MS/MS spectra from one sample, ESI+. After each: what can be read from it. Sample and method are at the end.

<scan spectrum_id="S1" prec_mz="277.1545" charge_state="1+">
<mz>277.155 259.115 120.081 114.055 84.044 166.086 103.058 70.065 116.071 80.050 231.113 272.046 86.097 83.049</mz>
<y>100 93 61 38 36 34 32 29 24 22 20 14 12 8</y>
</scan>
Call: Tentative composition C15H21N2O3+. Elutes at 0.9 min.
Assigned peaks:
70.065 = C4H8N+
80.050 = C5H6N+ (C10H15NO3 lost)
83.049 = C5H7O+ (C10H14N2O2 lost)
84.044 = C4H6NO+ (C11H15NO2 lost)
86.097 = C5H12N+ (C10H9NO3 lost)
114.055 = C5H8NO2+ (C10H13NO lost)
116.071 = C5H10NO2+ (C10H11NO lost)
120.081 = C8H10N+ (C7H11NO3 lost)
166.086 = C9H12NO2+ (C6H9NO lost)
231.113 = C13H15N2O2+ (C2H6O lost)
277.155 = C15H21N2O3+ (precursor)
Chance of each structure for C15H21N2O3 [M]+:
18% O=C(O)C1CCCN1C(=O)CCCC[n+]1ccccc1
82% none of these

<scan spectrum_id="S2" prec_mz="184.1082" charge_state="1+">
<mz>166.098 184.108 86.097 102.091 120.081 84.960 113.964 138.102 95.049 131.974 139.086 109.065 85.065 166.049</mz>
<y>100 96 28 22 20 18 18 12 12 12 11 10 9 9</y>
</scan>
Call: Likely formula C8H13N3O2 ([M+H]+, ion C8H14N3O2+). Elutes at 0.5 min.
Assigned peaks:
85.065 = C5H9O+ (C3H5N3O lost)
86.097 = C5H12N+ (C3H2N2O2 lost)
95.049 = C6H7O+ (C2H7N3O lost)
102.091 = C5H12NO+ (C3H2N2O lost)
109.065 = C7H9O+ (CH5N3O lost)
138.102 = C7H12N3+ (CH2O2 lost)
139.086 = C7H11N2O+ (CH3NO lost)
166.098 = C8H12N3O+ (H2O lost)
184.108 = C8H14N3O2+ (precursor)
Chance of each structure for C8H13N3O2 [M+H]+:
19% 4-[(1-methylimidazol-2-yl)amino]butanoic acid, Cn1ccnc1NCCCC(=O)O
81% none of these

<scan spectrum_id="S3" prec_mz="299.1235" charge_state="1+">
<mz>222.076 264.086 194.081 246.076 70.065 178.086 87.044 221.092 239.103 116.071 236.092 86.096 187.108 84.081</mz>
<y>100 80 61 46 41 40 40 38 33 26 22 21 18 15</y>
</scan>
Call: Tentative composition C13H19N2O6+. Elutes at 0.6 min.
Assigned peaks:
70.065 = C4H8N+
84.081 = C5H10N+
86.096 = C5H12N+
87.044 = C4H7O2+
116.071 = C5H10NO2+ (C8H9NO4 lost)
178.086 = C10H12NO2+ (C3H7NO4 lost)
187.108 = C8H15N2O3+ (C5H4O3 lost)
194.081 = C10H12NO3+ (C3H7NO3 lost)
221.092 = C11H13N2O3+ (C2H6O3 lost)
222.076 = C11H12NO4+ (C2H7NO2 lost)
236.092 = C12H14NO4+ (CH5NO2 lost)
239.103 = C11H15N2O4+ (C2H4O2 lost)
246.076 = C13H12NO4+ (2 H2O + NH3 lost)
264.086 = C13H14NO5+ (H2O + NH3 lost)
Chance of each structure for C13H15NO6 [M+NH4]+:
16% O=C(O)CCc1cc(O)c2n(c1=O)C(C(=O)O)CCC2
84% none of these

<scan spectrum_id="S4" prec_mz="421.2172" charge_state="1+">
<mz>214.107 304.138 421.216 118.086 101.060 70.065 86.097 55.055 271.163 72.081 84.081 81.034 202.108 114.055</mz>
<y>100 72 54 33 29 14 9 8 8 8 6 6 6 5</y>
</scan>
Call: Small ions: 118.086 C5H12NO2+, 114.055 C5H8NO2+, 86.097 C5H12N+, 84.081 C5H10N+, 81.034 C5H5O+, 72.081 C4H10N+, 70.065 C4H8N+, 55.055 C4H7+. Formula candidates: C18H33N2O9+ (84% of fragment height). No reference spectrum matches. Elutes at 0.8 min.

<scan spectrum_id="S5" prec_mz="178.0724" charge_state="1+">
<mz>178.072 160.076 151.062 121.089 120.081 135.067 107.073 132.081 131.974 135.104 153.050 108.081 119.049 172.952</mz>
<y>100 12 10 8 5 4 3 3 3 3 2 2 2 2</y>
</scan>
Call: Precursor loses HCN to 151.062, HNCO to 135.067. Small ions: 132.081 C9H10N+, 120.081 C8H10N+, 108.081 C7H10N+. Commonly read as 120.081 (phenylalanine immonium), though other structures fit. Formula: undetermined. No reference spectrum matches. Elutes at 0.5 min.

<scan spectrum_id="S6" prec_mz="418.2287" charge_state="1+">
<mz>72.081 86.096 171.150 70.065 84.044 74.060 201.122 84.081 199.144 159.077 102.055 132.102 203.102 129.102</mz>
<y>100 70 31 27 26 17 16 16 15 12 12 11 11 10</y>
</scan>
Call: Tentative composition C17H32N5O7+. The call may need more than this one scan. Elutes at 0.9 min.
Assigned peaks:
70.065 = C4H8N+
72.081 = C4H10N+
74.060 = C3H8NO+
84.044 = C4H6NO+
84.081 = C5H10N+
86.096 = C5H12N+
102.055 = C4H8NO2+
129.102 = C6H13N2O+
132.102 = C6H14NO2+
159.077 = C6H11N2O3+
171.150 = C9H19N2O+
199.144 = C10H19N2O2+
203.102 = C8H15N2O4+

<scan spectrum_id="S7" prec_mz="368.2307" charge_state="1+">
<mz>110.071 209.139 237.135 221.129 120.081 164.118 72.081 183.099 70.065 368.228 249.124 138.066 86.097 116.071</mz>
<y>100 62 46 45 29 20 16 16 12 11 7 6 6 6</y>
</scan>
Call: Likely formula C17H29N5O4 ([M+H]+, ion C17H30N5O4+). Elutes at 0.8 min.
Assigned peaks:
70.065 = C4H8N+
72.081 = C4H10N+
86.097 = C5H12N+
110.071 = C5H8N3+
116.071 = C5H10NO2+
120.081 = C8H10N+
138.066 = C6H8N3O+
164.118 = C9H14N3+
209.139 = C10H17N4O+ (C7H13NO3 lost)
221.129 = C12H17N2O2+ (C5H13N3O2 lost)
237.135 = C11H17N4O2+ (C6H13NO2 lost)
249.124 = C13H17N2O3+ (C4H13N3O lost)
368.228 = C17H30N5O4+ (precursor)
Chance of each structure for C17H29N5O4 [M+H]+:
6% CC(C)CC(NC(=O)C(NC(=O)C(N)Cc1cnc[nH]1)C(C)C)C(=O)O
5% CCC(C)C(NC(=O)C(NC(=O)C(N)Cc1cnc[nH]1)C(C)C)C(=O)O
89% none of these

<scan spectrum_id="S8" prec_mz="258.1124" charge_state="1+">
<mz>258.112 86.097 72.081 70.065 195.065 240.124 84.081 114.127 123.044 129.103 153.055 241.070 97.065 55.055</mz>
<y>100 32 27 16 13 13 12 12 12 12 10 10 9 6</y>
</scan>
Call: Tentative composition C15H16NO3+. Elutes at 1.0 min.
Assigned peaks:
55.055 = C4H7+
70.065 = C4H8N+ (C11H8O3 lost)
72.081 = C4H10N+ (C11H6O3 lost)
84.081 = C5H10N+ (C10H6O3 lost)
97.065 = C6H9O+ (C9H7NO2 lost)
123.044 = C7H7O2+ (C8H9NO lost)
153.055 = C8H9O3+ (C7H7N lost)
258.112 = C15H16NO3+ (precursor)

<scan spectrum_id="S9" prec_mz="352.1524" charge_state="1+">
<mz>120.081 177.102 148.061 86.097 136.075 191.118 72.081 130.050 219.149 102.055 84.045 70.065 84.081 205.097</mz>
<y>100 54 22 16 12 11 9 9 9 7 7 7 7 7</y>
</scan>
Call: Tentatively Gly-Phe-Glu, NCC(=O)NC(Cc1ccccc1)C(=O)NC(CCC(=O)O)C(=O)O or a related isomer (C16H21N3O6, [M+H]+). Class: Carboxylic acids and derivatives. Elutes at 0.7 min.
Assigned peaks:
70.065 = C4H8N+
72.081 = C4H10N+
84.045 = C4H6NO+
84.081 = C5H10N+
86.097 = C5H12N+
102.055 = C4H8NO2+
120.081 = C8H10N+
130.050 = C5H8NO3+
136.075 = C8H10NO+
148.061 = C5H10NO4+
177.102 = C10H13N2O+ (C6H9NO5 lost)
191.118 = C11H15N2O+ (C5H7NO5 lost)
205.097 = C11H13N2O2+ (C5H9NO4 lost)
219.149 = C13H19N2O+ (C3H3NO5 lost)
Chance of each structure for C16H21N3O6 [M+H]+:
62% Gly-Phe-Glu, NCC(=O)NC(Cc1ccccc1)C(=O)NC(CCC(=O)O)C(=O)O
3% Phe-Gly-Glu, NC(Cc1ccccc1)C(=O)NCC(=O)NC(CCC(=O)O)C(=O)O
35% none of these

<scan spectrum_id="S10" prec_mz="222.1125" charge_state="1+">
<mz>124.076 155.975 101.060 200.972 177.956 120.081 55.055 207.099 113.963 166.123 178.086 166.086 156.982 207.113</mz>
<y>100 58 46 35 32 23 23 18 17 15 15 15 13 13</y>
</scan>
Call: Likely formula C12H15NO3 ([M+H]+, ion C12H16NO3+). Elutes at 0.9 min.
Assigned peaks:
55.055 = C4H7+ (C8H9NO3 lost)
101.060 = C5H9O2+ (C7H7NO lost)
120.081 = C8H10N+ (C4H6O3 lost)
124.076 = C7H10NO+ (C5H6O2 lost)
166.086 = C9H12NO2+ (C3H4O lost)
166.123 = C10H16NO+ (C2O2 lost)
178.086 = C10H12NO2+ (C2H4O lost)

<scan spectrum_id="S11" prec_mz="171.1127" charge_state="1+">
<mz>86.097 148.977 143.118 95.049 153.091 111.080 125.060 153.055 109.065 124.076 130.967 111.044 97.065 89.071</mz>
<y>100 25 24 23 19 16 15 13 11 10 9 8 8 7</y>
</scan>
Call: Likely formula C8H14N2O2 ([M+H]+, ion C8H15N2O2+). Elutes at 0.6 min.
Assigned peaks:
86.097 = C5H12N+ (C3H3NO2 lost)
89.071 = C3H9N2O+ (C5H6O lost)
95.049 = C6H7O+ (C2H8N2O lost)
97.065 = C6H9O+ (C2H6N2O lost)
109.065 = C7H9O+ (CH6N2O lost)
111.044 = C6H7O2+ (C2H8N2 lost)
111.080 = C7H11O+ (CH4N2O lost)
124.076 = C7H10NO+ (CH5NO lost)
125.060 = C7H9O2+ (CH6N2 lost)
143.118 = C7H15N2O+ (CO lost)

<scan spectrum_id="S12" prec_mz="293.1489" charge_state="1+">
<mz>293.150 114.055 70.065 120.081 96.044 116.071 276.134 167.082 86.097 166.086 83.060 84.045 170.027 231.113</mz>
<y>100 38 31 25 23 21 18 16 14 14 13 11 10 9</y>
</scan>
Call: Tentative composition C15H21N2O4+. The call may need more than this one scan. Elutes at 0.8 min.
Assigned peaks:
70.065 = C4H8N+
83.060 = C4H7N2+
84.045 = C4H6NO+
86.097 = C5H12N+
96.044 = C5H6NO+ (C10H15NO3 lost)
114.055 = C5H8NO2+ (C10H13NO2 lost)
116.071 = C5H10NO2+ (C10H11NO2 lost)
120.081 = C8H10N+ (C7H11NO4 lost)
166.086 = C9H12NO2+ (C6H9NO2 lost)
167.082 = C8H11N2O2+ (C7H10O2 lost)
231.113 = C13H15N2O2+ (C2H6O2 lost)
293.150 = C15H21N2O4+ (precursor)

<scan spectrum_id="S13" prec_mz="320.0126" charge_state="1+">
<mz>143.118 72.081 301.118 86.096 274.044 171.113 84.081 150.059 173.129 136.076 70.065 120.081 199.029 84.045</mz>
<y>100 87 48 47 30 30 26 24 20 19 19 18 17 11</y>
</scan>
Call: Small ions: 86.096 C5H12N+, 84.081 C5H10N+, 84.045 C4H6NO+, 72.081 C4H10N+, 70.065 C4H8N+. Commonly read as 86.096 (leucine or isoleucine immonium), 84.081 (lysine or pipecolate immonium), 70.065 (proline immonium), though other structures fit. Formula: undetermined. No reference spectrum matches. Elutes at 0.8 min.

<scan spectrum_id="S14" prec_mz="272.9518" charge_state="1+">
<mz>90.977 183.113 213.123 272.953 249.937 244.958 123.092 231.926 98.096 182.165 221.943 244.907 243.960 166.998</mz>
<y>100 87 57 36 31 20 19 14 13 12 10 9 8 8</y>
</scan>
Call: Precursor loses CO to 244.958. Formula: undetermined. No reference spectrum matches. Elutes at 0.2 min.

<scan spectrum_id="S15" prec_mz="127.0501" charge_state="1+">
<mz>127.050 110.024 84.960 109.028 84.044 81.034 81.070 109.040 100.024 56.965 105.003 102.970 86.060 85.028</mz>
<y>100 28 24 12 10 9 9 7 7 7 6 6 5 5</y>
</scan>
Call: [M+H]+ of C5H6N2O2; best candidate, uncertain: Thymine, Cc1cnc(O)nc1O. Elutes at 0.4 min.

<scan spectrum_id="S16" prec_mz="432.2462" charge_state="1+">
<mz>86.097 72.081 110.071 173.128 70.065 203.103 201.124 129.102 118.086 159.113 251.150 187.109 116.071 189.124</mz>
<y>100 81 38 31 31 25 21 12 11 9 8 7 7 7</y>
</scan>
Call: Small ions: 118.086 C5H12NO2+, 116.071 C5H10NO2+, 110.071 C5H8N3+, 86.097 C5H12N+, 72.081 C4H10N+, 70.065 C4H8N+. Commonly read as 110.071 (histidine immonium), 86.097 (leucine or isoleucine immonium), 70.065 (proline immonium), though other structures fit. Formula: undetermined. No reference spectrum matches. Elutes at 1.0 min.

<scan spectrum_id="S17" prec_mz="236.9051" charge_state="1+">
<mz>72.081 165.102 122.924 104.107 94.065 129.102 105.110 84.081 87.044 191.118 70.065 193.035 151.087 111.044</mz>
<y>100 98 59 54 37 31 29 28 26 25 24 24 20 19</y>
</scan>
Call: Formula: undetermined. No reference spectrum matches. Elutes at 0.3 min.

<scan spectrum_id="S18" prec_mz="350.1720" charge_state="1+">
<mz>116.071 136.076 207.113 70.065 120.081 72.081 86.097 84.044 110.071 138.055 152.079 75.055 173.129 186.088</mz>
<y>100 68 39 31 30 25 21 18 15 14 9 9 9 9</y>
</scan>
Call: Tentatively Ala-Tyr-Pro, CC(N)C(=O)NC(Cc1ccc(O)cc1)C(=O)N1CCCC1C(=O)O or a related isomer (C17H23N3O5, [M+H]+). Elutes at 0.9 min.
Assigned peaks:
70.065 = C4H8N+
72.081 = C4H10N+
75.055 = C2H7N2O+
84.044 = C4H6NO+
86.097 = C5H12N+
110.071 = C5H8N3+
116.071 = C5H10NO2+
120.081 = C8H10N+
136.076 = C8H10NO+
138.055 = C7H8NO2+
173.129 = C8H17N2O2+ (C9H7NO3 lost)
186.088 = C7H12N3O3+ (C10H12O2 lost)
207.113 = C11H15N2O2+ (C6H9NO3 lost)
Chance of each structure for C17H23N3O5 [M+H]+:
10% Ala-Tyr-Pro, CC(N)C(=O)NC(Cc1ccc(O)cc1)C(=O)N1CCCC1C(=O)O
90% none of these

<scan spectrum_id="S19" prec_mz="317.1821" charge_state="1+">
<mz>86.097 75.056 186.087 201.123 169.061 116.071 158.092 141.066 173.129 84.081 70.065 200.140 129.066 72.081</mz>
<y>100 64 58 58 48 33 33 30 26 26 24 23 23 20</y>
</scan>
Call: Likely formula C13H24N4O5 ([M+H]+, ion C13H25N4O5+). Elutes at 0.6 min.
Assigned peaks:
70.065 = C4H8N+
72.081 = C4H10N+
75.056 = C2H7N2O+
84.081 = C5H10N+
86.097 = C5H12N+
116.071 = C5H10NO2+
129.066 = C5H9N2O2+ (C8H16N2O3 lost)
141.066 = C6H9N2O2+ (C7H16N2O3 lost)
158.092 = C6H12N3O2+ (C7H13NO3 lost)
169.061 = C7H9N2O3+ (C6H16N2O2 lost)
173.129 = C8H17N2O2+ (C5H8N2O3 lost)
186.087 = C7H12N3O3+ (C6H13NO2 lost)
200.140 = C9H18N3O2+ (C4H7NO3 lost)
201.123 = C9H17N2O3+ (C4H8N2O2 lost)

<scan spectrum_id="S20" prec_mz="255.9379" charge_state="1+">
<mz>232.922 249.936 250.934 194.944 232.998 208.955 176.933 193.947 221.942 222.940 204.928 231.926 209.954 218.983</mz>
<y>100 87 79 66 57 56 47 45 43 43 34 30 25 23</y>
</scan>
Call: Reads as inorganic or metal-containing ion. Elutes at 0.2 min.

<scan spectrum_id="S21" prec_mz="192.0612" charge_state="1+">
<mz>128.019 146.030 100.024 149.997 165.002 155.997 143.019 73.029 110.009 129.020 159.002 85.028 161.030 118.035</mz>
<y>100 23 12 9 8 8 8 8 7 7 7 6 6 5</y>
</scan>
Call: Small ions: 85.028 C4H5O2+. Formula: undetermined. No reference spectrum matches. Elutes at 0.2 min.

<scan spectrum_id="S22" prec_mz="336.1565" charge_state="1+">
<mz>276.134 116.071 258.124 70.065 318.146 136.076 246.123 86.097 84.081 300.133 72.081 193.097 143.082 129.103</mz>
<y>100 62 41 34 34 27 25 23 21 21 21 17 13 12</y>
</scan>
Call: Precursor loses H2O to 318.146. Small ions: 143.082 C6H11N2O2+, 129.103 C6H13N2O+, 116.071 C5H10NO2+, 86.097 C5H12N+, 84.081 C5H10N+, 72.081 C4H10N+, 70.065 C4H8N+. Commonly read as 86.097 (leucine or isoleucine immonium), 84.081 (lysine or pipecolate immonium), 70.065 (proline immonium), though other structures fit. Formula candidates: C16H22N3O5+ (100% of fragment height). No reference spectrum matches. Elutes at 1.0 min.

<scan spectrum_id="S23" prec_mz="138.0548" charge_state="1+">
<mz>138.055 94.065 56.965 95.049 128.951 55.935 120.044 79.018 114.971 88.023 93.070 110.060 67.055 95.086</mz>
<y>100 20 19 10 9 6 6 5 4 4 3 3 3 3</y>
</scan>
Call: Ion formula C7H8NO2+; adduct and structure open. Elutes at 0.7 min.

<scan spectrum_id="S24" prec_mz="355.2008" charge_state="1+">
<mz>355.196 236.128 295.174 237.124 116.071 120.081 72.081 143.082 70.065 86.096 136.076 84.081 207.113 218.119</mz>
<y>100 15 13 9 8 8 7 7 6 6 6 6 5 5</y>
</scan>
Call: Small ions: 136.076 C8H10NO+, 120.081 C8H10N+, 116.071 C5H10NO2+, 86.096 C5H12N+, 84.081 C5H10N+, 72.081 C4H10N+, 70.065 C4H8N+. Commonly read as 136.076 (tyrosine immonium), 120.081 (phenylalanine immonium), 86.096 (leucine or isoleucine immonium), though other structures fit. Formula: undetermined. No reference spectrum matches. Elutes at 1.0 min.

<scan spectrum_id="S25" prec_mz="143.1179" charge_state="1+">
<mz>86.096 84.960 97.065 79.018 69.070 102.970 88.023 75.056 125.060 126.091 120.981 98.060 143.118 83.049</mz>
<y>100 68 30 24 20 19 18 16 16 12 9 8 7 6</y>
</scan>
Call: Tentative composition C7H15N2O+. Elutes at 0.5 min.
Assigned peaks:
69.070 = C5H9+ (C2H6N2O lost)
75.056 = C2H7N2O+ (C5H8 lost)
83.049 = C5H7O+ (C2H8N2 lost)
86.096 = C5H12N+ (C2H3NO lost)
97.065 = C6H9O+ (CH6N2 lost)
98.060 = C5H8NO+ (C2H7N lost)
126.091 = C7H12NO+ (NH3 lost)
143.118 = C7H15N2O+ (precursor)

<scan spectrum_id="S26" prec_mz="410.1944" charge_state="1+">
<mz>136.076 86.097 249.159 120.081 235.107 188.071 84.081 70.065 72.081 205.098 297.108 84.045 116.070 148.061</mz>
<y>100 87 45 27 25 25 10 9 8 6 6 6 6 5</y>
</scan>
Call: Small ions: 136.076 C8H10NO+, 120.081 C8H10N+, 116.070 C5H10NO2+, 86.097 C5H12N+, 84.081 C5H10N+, 84.045 C4H6NO+, 72.081 C4H10N+, 70.065 C4H8N+. Commonly read as 136.076 (tyrosine immonium), 120.081 (phenylalanine immonium), 86.097 (leucine or isoleucine immonium), though other structures fit. Formula: undetermined. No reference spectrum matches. Elutes at 0.8 min.

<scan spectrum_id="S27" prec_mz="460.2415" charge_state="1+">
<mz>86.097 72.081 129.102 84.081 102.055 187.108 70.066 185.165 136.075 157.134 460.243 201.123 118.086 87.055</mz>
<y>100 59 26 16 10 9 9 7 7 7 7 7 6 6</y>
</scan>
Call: Likely formula C19H33N5O8 ([M+H]+, ion C19H34N5O8+). Elutes at 0.8 min.
Assigned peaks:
70.066 = C4H8N+
72.081 = C4H10N+
84.081 = C5H10N+
86.097 = C5H12N+
87.055 = C3H7N2O+
102.055 = C4H8NO2+
118.086 = C5H12NO2+
129.102 = C6H13N2O+
136.075 = C8H10NO+
157.134 = C8H17N2O+
185.165 = C10H21N2O+
187.108 = C8H15N2O3+
201.123 = C9H17N2O3+
460.243 = C19H34N5O8+ (precursor)

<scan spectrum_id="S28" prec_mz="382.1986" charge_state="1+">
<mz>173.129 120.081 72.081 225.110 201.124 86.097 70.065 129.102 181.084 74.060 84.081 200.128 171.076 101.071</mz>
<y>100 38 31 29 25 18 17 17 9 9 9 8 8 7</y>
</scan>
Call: Tentatively Thr-Val-Tyr, CC(C)C(NC(=O)C(N)C(C)O)C(=O)NC(Cc1ccc(O)cc1)C(=O)O or a related isomer (C18H27N3O6, [M+H]+). Elutes at 1.0 min.
Assigned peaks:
70.065 = C4H8N+
72.081 = C4H10N+
74.060 = C3H8NO+
84.081 = C5H10N+
86.097 = C5H12N+
101.071 = C4H9N2O+
120.081 = C8H10N+
129.102 = C6H13N2O+
171.076 = C7H11N2O3+
173.129 = C8H17N2O2+
200.128 = C10H18NO3+ (C8H10N2O3 lost)
201.124 = C9H17N2O3+ (C9H11NO3 lost)
225.110 = C10H15N3O3+•
Chance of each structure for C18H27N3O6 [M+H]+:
19% Thr-Val-Tyr, CC(C)C(NC(=O)C(N)C(C)O)C(=O)NC(Cc1ccc(O)cc1)C(=O)O
5% Val-Thr-Tyr, CC(C)C(N)C(=O)NC(C(=O)NC(Cc1ccc(O)cc1)C(=O)O)C(C)O
5% Ser-Ile-Tyr, CCC(C)C(NC(=O)C(N)CO)C(=O)NC(Cc1ccc(O)cc1)C(=O)O
71% none of these

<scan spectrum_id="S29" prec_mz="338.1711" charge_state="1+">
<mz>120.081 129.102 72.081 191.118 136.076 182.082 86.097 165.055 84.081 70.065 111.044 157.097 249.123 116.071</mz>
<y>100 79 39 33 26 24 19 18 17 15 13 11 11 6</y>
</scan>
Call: Tentatively Thr-Ala-Phe, CC(NC(=O)C(N)C(C)O)C(=O)NC(Cc1ccccc1)C(=O)O or a related isomer (C16H23N3O5, [M+H]+). Elutes at 0.8 min.
Assigned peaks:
70.065 = C4H8N+
72.081 = C4H10N+
84.081 = C5H10N+
86.097 = C5H12N+
111.044 = C6H7O2+
116.071 = C5H10NO2+
120.081 = C8H10N+
129.102 = C6H13N2O+
136.076 = C8H10NO+
157.097 = C7H13N2O2+ (C9H11NO3 lost)
165.055 = C9H9O3+ (C7H15N3O2 lost)
182.082 = C9H12NO3+ (C7H12N2O2 lost)
191.118 = C11H15N2O+ (C5H9NO4 lost)
249.123 = C13H17N2O3+ (C3H7NO2 lost)

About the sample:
Sample origin: Homo sapiens
Instrument: Q Exactive
Preparation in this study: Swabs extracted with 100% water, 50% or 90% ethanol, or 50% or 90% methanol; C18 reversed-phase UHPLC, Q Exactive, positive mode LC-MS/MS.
This injection: method: C18 RP-UHPLC Q Exactive positive; material: feces; dose: 10 mg feces
Dataset: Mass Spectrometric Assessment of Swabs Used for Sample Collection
